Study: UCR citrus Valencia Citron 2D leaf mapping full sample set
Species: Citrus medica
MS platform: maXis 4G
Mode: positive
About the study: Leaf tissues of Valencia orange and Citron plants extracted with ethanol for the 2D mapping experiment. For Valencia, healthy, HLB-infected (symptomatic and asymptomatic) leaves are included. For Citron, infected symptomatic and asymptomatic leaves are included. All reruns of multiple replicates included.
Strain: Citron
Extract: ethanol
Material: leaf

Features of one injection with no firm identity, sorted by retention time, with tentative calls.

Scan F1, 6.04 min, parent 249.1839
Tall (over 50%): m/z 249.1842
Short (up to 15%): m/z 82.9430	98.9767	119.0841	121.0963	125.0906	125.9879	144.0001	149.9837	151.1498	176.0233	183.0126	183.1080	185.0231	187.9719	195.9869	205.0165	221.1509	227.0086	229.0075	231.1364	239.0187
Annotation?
Best ion formula, uncertain: C16H25O2+. The call may need more than this one scan.

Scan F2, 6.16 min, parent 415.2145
Tall (over 50%): m/z 119.0840 [C9H11+]
Short (up to 15%): m/z 104.0644	120.0970	124.9927	135.0833	136.0815	147.0670	166.9996	176.9494	248.0435	274.0350	295.1290	331.9144	334.4009	336.1939	340.9663	351.8243	377.4482	390.0036	397.2031 [C24H29O5+]	411.3832	415.2120 [precursor]
What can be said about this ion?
Ion C24H31O6+, likely [M+H]+ of C24H30O6; structure open. This scan alone may not settle the call.

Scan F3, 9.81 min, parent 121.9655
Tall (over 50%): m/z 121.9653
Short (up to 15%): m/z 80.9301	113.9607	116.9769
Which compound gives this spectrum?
Likely inorganic or metal-containing ion. This scan alone may not settle the call.

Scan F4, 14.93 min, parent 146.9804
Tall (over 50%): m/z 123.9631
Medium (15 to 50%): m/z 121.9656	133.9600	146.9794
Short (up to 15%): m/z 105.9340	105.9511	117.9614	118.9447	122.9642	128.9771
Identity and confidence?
Likely inorganic or metal-containing ion.
